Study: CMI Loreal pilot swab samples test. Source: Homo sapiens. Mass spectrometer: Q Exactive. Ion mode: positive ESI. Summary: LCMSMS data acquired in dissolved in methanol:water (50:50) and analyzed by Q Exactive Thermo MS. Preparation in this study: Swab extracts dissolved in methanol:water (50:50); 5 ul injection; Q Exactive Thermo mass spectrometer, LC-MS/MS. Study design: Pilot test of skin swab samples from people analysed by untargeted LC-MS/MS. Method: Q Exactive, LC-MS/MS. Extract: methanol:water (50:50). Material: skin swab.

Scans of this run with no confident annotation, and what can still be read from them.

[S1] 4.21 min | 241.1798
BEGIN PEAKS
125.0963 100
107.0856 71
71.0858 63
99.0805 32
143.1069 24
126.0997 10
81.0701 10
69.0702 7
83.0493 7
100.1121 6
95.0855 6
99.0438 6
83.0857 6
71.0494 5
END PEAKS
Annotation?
Ion C14H25O3+, likely [M+H]+ of C14H24O3; structure open.
Peak assignments: 69.0702 C5H9+ | 71.0494 C4H7O+ | 71.0858 C5H11+ | 81.0701 C6H9+ | 83.0493 C5H7O+ | 83.0857 C6H11+ | 95.0855 C7H11+ | 99.0438 C5H7O2+ | 99.0805 C6H11O+ | 107.0856 C8H11+ | 125.0963 C8H13O+ | 143.1069 C8H15O2+ (loss of C6H10O)

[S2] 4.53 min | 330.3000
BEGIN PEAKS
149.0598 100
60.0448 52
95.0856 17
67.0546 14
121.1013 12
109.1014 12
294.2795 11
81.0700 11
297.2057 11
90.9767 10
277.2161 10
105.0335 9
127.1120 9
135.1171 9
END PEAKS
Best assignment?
Ion C19H40NO3+, likely [M+H]+ of C19H39NO3; structure open.

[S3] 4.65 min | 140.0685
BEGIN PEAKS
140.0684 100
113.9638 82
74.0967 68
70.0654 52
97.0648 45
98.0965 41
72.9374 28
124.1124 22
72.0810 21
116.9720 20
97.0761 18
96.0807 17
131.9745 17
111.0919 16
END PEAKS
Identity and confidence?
Small ions: 72.0810 C4H10N+, 70.0654 C4H8N+. Commonly read as 70.0654 (proline immonium), though other structures fit.

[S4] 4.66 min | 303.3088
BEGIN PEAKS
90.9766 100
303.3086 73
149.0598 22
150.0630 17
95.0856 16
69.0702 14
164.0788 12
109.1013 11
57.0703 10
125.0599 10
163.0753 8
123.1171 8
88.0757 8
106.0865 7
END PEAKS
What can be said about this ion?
The ion is C18H40NO2+. The selected precursor is its M+1 isotope peak.

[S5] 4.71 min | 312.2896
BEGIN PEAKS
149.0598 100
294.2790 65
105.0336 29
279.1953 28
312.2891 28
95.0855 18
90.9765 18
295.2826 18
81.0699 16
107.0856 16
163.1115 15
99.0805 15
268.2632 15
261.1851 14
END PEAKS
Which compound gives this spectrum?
Ion formula probably C19H38NO2+.
Peak assignments: 81.0699 C6H9+ | 95.0855 C7H11+ | 99.0805 C6H11O+ | 107.0856 C8H11+ | 163.1115 C11H15O+ | 268.2632 C17H34NO+ (loss of C2H4O) | 294.2790 C19H36NO+ (loss of H2O) | 312.2891 precursor

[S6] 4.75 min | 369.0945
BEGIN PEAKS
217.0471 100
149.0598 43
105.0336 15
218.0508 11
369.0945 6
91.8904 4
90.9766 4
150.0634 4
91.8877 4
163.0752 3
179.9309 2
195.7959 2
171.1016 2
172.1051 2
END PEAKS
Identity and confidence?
Ion C18H18NaO7+, likely [M+Na]+ of C18H18O7; structure open. This ion alone may not settle the call.
Peak assignments: 105.0336 C7H5O+ | 149.0598 C9H9O2+ | 217.0471 C10H10NaO4+ | 369.0945 precursor

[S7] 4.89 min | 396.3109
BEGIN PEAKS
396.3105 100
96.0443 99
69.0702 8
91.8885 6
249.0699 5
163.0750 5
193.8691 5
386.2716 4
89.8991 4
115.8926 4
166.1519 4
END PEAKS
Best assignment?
Ion formula probably C23H42NO4+.
Peak assignments: 69.0702 C5H9+ | 96.0443 C5H6NO+ | 163.0750 C10H11O2+ | 396.3105 precursor

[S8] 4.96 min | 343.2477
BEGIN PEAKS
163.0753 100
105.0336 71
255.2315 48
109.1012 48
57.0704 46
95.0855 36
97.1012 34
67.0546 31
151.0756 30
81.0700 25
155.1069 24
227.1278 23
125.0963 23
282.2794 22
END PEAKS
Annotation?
Ion formula probably C19H35O5+.
Peak assignments: 57.0704 C4H9+ | 67.0546 C5H7+ | 81.0700 C6H9+ | 95.0855 C7H11+ | 97.1012 C7H13+ | 105.0336 C7H5O+ | 109.1012 C8H13+ | 125.0963 C8H13O+ | 151.0756 C9H11O2+ | 155.1069 C9H15O2+ | 163.0753 C10H11O2+ | 227.1278 C12H19O4+ | 255.2315 C16H31O2+ (loss of C3H4O3)

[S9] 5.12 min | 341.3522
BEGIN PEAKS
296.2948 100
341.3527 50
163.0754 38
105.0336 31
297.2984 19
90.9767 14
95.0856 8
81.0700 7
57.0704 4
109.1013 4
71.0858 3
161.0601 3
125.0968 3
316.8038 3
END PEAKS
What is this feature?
Ion C21H45N2O+, likely [M+H]+ of C21H44N2O; structure open.

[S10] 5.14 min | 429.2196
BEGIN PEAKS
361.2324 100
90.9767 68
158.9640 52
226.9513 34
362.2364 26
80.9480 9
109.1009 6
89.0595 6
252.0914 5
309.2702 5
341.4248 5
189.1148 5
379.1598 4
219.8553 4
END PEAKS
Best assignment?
Small ions: 109.1009 C8H13+, 89.0595 C4H9O2+.

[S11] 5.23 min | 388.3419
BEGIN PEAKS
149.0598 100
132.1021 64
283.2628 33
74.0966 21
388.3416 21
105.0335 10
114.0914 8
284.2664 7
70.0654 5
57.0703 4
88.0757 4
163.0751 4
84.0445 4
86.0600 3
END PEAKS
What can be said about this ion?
Ion formula probably C22H46NO4+. Likely class: Fatty Acyls.
Peak assignments: 57.0703 C4H9+ | 70.0654 C4H8N+ | 74.0966 C4H12N+ | 88.0757 C4H10NO+ | 105.0335 C7H5O+ | 114.0914 C6H12NO+ | 132.1021 C6H14NO2+ | 283.2628 C18H35O2+ | 388.3416 precursor

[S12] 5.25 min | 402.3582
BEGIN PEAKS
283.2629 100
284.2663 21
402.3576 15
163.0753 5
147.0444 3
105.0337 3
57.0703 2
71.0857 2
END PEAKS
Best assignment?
Tentatively 2-hexadecanoyloxyethyl-bis(2-hydroxyethyl)-methylazanium, CCCCCCCCCCCCCCCC(=O)OCC[N+](C)(CCO)CCO or a related isomer (C23H48NO4, [M]+).
Structure candidates, most likely first: 0.70 2-hexadecanoyloxyethyl-bis(2-hydroxyethyl)-methylazanium, CCCCCCCCCCCCCCCC(=O)OCC[N+](C)(CCO)CCO as [M]+ | 0.03 2-[2-[2-(methylamino)ethoxy]ethoxy]ethyl hexadecanoate, CCCCCCCCCCCCCCCC(=O)OCCOCCOCCNC as [M+H]+ | 0.27 not listed
Peak assignments: 283.2629 C18H35O2+ | 402.3576 precursor

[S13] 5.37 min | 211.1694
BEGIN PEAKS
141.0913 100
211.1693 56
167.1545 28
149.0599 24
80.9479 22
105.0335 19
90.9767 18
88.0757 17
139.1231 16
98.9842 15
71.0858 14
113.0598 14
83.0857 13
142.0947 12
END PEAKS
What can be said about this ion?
Ion formula probably C13H23O2+.

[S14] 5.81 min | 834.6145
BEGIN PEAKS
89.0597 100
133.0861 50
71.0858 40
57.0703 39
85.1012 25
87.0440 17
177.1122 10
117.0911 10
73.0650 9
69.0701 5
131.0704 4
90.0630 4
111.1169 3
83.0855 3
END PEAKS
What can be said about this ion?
Ion C41H88NO15+, likely [M+NH4]+ of C41H84O15; structure open. Likely class: Organooxygen compounds.
Structure candidates for C41H84O15 [M+NH4]+, most likely first: 0.28 CCCCCCCCCCCCCOCCOCCOCCOCCOCCOCCOCCOCCOCCOCCOCCOCCOCCOCCO | 0.06 CC(C)CCCCCCCCCCOCCOCCOCCOCCOCCOCCOCCOCCOCCOCCOCCOCCOCCOCCO | 0.66 not listed
Peak assignments: 57.0703 C4H9+ | 69.0701 C5H9+ | 71.0858 C5H11+ | 73.0650 C4H9O+ | 85.1012 C6H13+ | 87.0440 C4H7O2+ | 89.0597 C4H9O2+ | 117.0911 C6H13O2+ | 131.0704 C6H11O3+ | 133.0861 C6H13O3+ | 177.1122 C8H17O4+

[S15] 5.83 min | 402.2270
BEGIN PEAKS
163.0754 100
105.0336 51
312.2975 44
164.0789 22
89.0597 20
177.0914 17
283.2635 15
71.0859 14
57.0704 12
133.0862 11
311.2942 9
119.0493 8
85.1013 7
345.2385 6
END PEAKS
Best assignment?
Ion C23H32NO5+, likely [M+NH4]+ of C23H28O5; structure open.
Peak assignments: 57.0704 C4H9+ | 71.0859 C5H11+ | 85.1013 C6H13+ | 105.0336 C7H5O+ | 119.0493 C8H7O+ | 163.0754 C10H11O2+ | 177.0914 C11H13O2+
